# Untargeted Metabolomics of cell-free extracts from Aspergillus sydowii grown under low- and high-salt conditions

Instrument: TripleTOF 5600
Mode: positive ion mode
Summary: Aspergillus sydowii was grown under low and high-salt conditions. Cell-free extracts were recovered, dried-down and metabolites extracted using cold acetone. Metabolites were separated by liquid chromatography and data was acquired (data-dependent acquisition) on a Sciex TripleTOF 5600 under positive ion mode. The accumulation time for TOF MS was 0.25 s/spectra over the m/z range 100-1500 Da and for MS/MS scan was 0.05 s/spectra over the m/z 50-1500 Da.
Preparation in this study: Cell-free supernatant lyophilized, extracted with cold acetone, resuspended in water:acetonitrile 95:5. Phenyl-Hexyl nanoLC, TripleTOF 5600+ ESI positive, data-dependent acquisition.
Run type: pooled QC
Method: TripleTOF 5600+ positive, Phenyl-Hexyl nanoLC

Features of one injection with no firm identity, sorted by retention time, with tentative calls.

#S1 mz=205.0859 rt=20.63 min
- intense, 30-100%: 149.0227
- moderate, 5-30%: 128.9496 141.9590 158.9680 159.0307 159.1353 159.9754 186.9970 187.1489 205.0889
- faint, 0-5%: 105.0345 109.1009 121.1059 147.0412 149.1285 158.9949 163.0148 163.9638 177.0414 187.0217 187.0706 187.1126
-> Ion formula probably C12H13O3+. (p = 0.72).
Candidates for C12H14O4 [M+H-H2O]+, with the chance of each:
- 11% Diethyl phthalate, CCOC(=O)c1ccccc1C(=O)OCC
- 89% other

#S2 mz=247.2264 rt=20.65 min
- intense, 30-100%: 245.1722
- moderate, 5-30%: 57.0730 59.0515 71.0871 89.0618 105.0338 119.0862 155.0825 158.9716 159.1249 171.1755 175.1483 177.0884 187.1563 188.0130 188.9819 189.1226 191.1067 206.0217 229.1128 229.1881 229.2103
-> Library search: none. No formula scored well. Small ions: 71.0871 C5H11+.

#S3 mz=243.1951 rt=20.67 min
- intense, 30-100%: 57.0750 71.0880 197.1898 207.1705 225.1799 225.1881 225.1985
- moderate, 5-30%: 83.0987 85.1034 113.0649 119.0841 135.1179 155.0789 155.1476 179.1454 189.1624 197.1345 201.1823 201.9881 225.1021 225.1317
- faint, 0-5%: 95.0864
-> Ion formula probably C14H27O3+.

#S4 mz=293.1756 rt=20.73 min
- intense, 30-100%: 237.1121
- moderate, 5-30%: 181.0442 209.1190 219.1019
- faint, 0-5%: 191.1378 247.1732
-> Ion formula probably C17H25O4+. (p = 0.77)

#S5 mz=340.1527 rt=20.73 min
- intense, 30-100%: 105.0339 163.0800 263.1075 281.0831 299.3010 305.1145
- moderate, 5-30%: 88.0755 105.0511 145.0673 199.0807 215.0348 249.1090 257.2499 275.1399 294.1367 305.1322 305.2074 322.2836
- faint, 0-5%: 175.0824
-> Ion formula probably C20H22NO4+. This ion alone may not settle the call.

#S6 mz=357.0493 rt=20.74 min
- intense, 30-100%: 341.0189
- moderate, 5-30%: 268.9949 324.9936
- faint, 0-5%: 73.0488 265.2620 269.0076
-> Likely siloxane background ion. (p = 0.95)

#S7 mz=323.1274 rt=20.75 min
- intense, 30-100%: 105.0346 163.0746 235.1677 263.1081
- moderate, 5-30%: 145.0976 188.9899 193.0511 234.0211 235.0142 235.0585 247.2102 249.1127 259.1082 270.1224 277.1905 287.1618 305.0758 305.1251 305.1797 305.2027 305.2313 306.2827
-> Likely formula C20H18O4 ([M+H]+, ion C20H19O4+). (p = 0.71).
Candidates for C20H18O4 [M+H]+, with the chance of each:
- 14% 3,4-dibenzoylhexane-2,5-dione, CC(=O)C(C(=O)c1ccccc1)C(C(C)=O)C(=O)c1ccccc1
- 86% other

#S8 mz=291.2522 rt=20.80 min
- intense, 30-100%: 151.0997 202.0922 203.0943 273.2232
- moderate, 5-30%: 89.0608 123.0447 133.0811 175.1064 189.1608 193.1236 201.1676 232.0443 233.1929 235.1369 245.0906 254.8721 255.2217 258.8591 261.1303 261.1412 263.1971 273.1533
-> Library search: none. No formula scored well. Small ions: 89.0608 C4H9O2+. Possible markers: 89.0608 (polyethylene glycol unit).

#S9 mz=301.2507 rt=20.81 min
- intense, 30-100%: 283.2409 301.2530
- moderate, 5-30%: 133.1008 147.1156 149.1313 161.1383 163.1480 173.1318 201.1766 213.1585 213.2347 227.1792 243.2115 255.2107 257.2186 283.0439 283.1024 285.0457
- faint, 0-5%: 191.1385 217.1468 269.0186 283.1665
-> Ion formula probably C21H33O+. (p = 0.87).
Candidates, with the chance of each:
- 24% 3alpha-hydroxy-5alpha-pregnan-20-one, CC(=O)C1CCC2C3CCC4CC(O)CCC4(C)C3CCC12C as [M+H-H2O]+
- 8% 5alpha-Pregn-2-en-20-one, CC(=O)C1CCC2C3CCC4CC=CCC4(C)C3CCC12C as [M+H]+
- 5% C=CC1CCC2C3CC=C4CC(O)CCC4(C)C3CCC12C as [M+H]+
- 63% other

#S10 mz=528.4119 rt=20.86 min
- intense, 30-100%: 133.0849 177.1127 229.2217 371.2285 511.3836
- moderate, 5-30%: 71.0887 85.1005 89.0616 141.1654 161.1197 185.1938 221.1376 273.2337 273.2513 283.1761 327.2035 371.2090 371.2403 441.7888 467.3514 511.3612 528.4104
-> [M+NH4]+ of C26H54O9; a weak lead is CCCCCCCCCCOCCOCCOCCOCCOCCOCCOCCOCCO or something close to it. Likely class: Organooxygen compounds. (p = 0.56).
Candidates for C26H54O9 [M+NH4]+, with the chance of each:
- 56% CCCCCCCCCCOCCOCCOCCOCCOCCOCCOCCOCCO
- 4% CC(C)CCCCCCCOCCOCCOCCOCCOCCOCCOCCOCCO
- 40% other

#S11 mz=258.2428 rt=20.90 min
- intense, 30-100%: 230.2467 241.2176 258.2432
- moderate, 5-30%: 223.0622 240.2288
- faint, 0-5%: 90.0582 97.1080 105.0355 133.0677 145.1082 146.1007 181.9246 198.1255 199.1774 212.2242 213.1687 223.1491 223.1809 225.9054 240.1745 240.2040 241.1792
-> The ion is C15H32NO2+. This scan alone may not settle the call. (p = 0.96).
Candidates, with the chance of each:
- 27% 1-(2,2-dimethyloxan-4-yl)octan-1-one, CCCCCCCC(=O)C1CCOC(C)(C)C1 as [M+NH4]+
- 4% N-[(2S)-1-hydroxy-3-methylbutan-2-yl]decanamide, CCCCCCCCCC(=O)NC(CO)C(C)C as [M+H]+
- 69% other

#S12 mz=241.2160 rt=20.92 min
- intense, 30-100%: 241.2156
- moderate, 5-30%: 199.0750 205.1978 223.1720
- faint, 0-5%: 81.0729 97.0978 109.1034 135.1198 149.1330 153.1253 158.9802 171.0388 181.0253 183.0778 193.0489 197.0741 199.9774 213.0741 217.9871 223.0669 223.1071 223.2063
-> Ion formula probably C15H29O2+.

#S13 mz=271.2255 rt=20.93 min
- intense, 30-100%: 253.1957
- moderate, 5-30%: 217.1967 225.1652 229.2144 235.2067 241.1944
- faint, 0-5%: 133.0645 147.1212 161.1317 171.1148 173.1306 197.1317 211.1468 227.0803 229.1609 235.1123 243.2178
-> Ion formula probably C16H31O3+. This scan alone may not settle the call.

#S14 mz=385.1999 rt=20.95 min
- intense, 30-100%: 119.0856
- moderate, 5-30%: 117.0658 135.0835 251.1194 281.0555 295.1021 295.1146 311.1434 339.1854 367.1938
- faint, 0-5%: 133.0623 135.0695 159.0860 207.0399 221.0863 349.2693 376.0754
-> Ion formula probably C23H29O5+. This ion alone may not settle the call. (p = 0.86)

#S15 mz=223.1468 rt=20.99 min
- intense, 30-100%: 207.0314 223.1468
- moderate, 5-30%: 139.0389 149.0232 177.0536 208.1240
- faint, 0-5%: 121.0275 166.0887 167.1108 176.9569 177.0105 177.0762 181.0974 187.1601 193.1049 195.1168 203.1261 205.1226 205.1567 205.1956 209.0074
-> Likely siloxane background ion. (p = 0.95)
